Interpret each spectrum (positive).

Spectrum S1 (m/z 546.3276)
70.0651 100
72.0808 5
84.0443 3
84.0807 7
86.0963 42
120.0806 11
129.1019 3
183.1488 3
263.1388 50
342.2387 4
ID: Ion C28H44N5O6+, likely [M+H]+ of C28H43N5O6; structure open. Estimated probability 0.89. RT = 146 s.
Fragment ions: m/z 70.0651 C4H8N+; m/z 72.0808 C4H10N+; m/z 84.0807 C5H10N+; m/z 86.0963 C5H12N+; m/z 120.0806 C8H10N+; m/z 263.1388 C14H19N2O3+

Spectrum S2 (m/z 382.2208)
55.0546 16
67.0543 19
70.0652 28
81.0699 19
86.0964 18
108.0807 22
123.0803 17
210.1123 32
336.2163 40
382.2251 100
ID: Precursor loses CH2O2 to 336.2163. Tentative formulas, best first: C20H32NO6+ (100% of fragment height). If C20H32NO6+: main product ions: 336.2163 C19H30NO4+, 210.1123 C11H16NO3+, 123.0803 C8H11O+, 108.0807 C7H10N+, 86.0964 C5H12N+, 81.0699 C6H9+, 70.0652 C4H8N+, 67.0543 C5H7+, 55.0546 C4H7+. RT = 146 s

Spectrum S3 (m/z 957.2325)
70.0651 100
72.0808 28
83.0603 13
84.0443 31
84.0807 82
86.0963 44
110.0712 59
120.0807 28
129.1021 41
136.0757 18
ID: Fragments with one fitting formula: 136.0757 C8H10NO+, 129.1021 C6H13N2O+, 120.0807 C8H10N+, 110.0712 C5H8N3+, 86.0963 C5H12N+, 84.0807 C5H10N+, 84.0443 C4H6NO+, 83.0603 C4H7N2+, 72.0808 C4H10N+, 70.0651 C4H8N+. Often a marker: 136.0757 (tyrosine immonium), 120.0807 (phenylalanine immonium), 110.0712 (histidine immonium); isomers are possible. RT = 146 s

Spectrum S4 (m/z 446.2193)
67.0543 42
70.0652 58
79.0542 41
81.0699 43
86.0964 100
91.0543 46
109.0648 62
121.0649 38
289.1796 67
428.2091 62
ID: Precursor loses H2O to 428.2091. Tentative formulas, best first: C21H36NO7S+ (100% of fragment height). If C21H36NO7S+: assigned ions: 428.2091 C21H34NO6S+, 289.1796 C18H25O3+, 121.0649 C8H9O+, 109.0648 C7H9O+, 91.0543 C7H7+, 86.0964 C5H12N+, 81.0699 C6H9+, 79.0542 C6H7+, 70.0652 C4H8N+, 67.0543 C5H7+. RT = 147 s

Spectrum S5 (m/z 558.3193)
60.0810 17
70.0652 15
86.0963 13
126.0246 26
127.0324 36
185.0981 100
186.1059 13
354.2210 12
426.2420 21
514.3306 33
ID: Precursor loses CO2 to 514.3306. Fragments with one fitting formula: 86.0963 C5H12N+, 70.0652 C4H8N+, 60.0810 C3H10N+. RT = 148 s

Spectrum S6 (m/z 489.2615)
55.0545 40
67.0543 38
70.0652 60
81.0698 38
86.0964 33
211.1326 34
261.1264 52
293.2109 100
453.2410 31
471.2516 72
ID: Precursor loses H2O to 471.2516, 2 H2O to 453.2410. Tentative formulas, best first: C23H41N2O7S+ (100% of fragment height). If right, neutral C23H40N2O7S, [M+H]+. If C23H41N2O7S+: assigned ions: 471.2516 C23H39N2O6S+, 453.2410 C23H37N2O5S+, 293.2109 C18H29O3+, 211.1326 C12H19O3+, 86.0964 C5H12N+, 81.0698 C6H9+, 70.0652 C4H8N+, 67.0543 C5H7+, 55.0545 C4H7+. RT = 149 s

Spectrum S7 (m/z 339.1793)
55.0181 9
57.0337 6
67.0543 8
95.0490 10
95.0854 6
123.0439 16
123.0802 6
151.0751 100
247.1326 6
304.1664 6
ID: The ion is C18H27O6+. A better scan would help confirm this. Estimated probability 0.92. RT = 149 s.
Fragment ions: m/z 55.0181 C3H3O+; m/z 57.0337 C3H5O+; m/z 67.0543 C5H7+; m/z 95.0490 C6H7O+; m/z 95.0854 C7H11+; m/z 123.0439 C7H7O2+; m/z 123.0802 C8H11O+; m/z 151.0751 C9H11O2+; m/z 247.1326 C15H19O3+

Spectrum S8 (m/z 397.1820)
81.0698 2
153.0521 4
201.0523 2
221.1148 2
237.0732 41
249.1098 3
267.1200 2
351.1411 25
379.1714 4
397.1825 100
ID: Best ion formula, uncertain: C18H30NaO8+. Estimated probability 0.56. RT = 150 s.
Fragment ions: m/z 81.0698 C6H9+; m/z 153.0521 C6H10NaO3+; m/z 221.1148 C11H18NaO3+; m/z 237.0732 C10H14NaO5+; m/z 249.1098 C12H18NaO4+; m/z 267.1200 C12H20NaO5+; m/z 351.1411 C16H24NaO7+; m/z 379.1714 C18H28NaO7+; m/z 397.1825 C18H30NaO8+ (precursor)

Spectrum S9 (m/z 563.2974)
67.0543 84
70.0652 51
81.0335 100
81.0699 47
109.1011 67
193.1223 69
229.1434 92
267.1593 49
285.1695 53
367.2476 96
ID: Fragments with one fitting formula: 109.1011 C8H13+, 81.0699 C6H9+, 81.0335 C5H5O+, 70.0652 C4H8N+, 67.0543 C5H7+. Often a marker: 70.0652 (proline immonium); isomers are possible. Tentative formulas, best first: C29H43N2O9+ (96% of fragment height). RT = 151 s

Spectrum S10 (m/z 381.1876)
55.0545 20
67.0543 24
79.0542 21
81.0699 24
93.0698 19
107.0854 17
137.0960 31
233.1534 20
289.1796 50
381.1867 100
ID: Fragments with one fitting formula: 137.0960 C9H13O+, 107.0854 C8H11+, 93.0698 C7H9+, 81.0699 C6H9+, 79.0542 C6H7+, 67.0543 C5H7+, 55.0545 C4H7+. Tentative formulas, best first: C18H30NaO7+ (93% of fragment height). RT = 151 s

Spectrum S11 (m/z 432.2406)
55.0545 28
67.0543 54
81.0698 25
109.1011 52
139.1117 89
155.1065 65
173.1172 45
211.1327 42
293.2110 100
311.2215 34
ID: Tentative formulas, best first: C21H38NO6S+ (100% of fragment height). If C21H38NO6S+: peaks explained: 311.2215 C18H31O4+, 293.2110 C18H29O3+, 211.1327 C12H19O3+, 173.1172 C9H17O3+, 155.1065 C9H15O2+, 139.1117 C9H15O+, 109.1011 C8H13+, 81.0698 C6H9+, 67.0543 C5H7+, 55.0545 C4H7+. RT = 154 s

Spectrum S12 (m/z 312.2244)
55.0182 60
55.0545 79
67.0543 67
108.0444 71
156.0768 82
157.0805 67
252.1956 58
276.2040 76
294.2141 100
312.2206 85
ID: Precursor loses H2O to 294.2141, 2 H2O to 276.2040. Fragments with one fitting formula: 108.0444 C6H6NO+, 67.0543 C5H7+, 55.0545 C4H7+, 55.0182 C3H3O+. RT = 155 s

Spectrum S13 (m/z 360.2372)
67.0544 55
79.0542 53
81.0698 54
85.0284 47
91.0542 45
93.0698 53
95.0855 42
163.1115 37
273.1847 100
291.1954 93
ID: The ion is C18H34NO6+. Estimated probability 1.00. RT = 155 s.
Fragment ions: m/z 67.0544 C5H7+; m/z 79.0542 C6H7+; m/z 81.0698 C6H9+; m/z 85.0284 C4H5O2+; m/z 91.0542 C7H7+; m/z 93.0698 C7H9+; m/z 95.0855 C7H11+; m/z 163.1115 C11H15O+

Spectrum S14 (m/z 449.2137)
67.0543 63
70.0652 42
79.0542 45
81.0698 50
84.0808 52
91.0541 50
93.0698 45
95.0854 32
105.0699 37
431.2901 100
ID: Fragments with one fitting formula: 105.0699 C8H9+, 95.0854 C7H11+, 93.0698 C7H9+, 91.0541 C7H7+, 84.0808 C5H10N+, 81.0698 C6H9+, 79.0542 C6H7+, 70.0652 C4H8N+, 67.0543 C5H7+. Often a marker: 91.0541 (benzyl or tropylium), 84.0808 (lysine or pipecolate immonium), 70.0652 (proline immonium); isomers are possible. RT = 156 s

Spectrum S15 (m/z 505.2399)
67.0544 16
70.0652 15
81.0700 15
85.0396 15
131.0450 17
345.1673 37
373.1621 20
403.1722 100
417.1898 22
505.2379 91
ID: Fragments with one fitting formula: 85.0396 C3H5N2O+, 81.0700 C6H9+, 70.0652 C4H8N+, 67.0544 C5H7+. Often a marker: 70.0652 (proline immonium); isomers are possible. Tentative formulas, best first: C23H33N6O7+ (100% of fragment height). RT = 156 s

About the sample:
Species: Mus musculus
Mass spectrometer: Q Exactive
Preparation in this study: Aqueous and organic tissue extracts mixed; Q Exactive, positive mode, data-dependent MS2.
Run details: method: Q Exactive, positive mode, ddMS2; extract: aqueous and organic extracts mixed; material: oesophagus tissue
Title: Mice GIMap Oesophagus Positive
Accession: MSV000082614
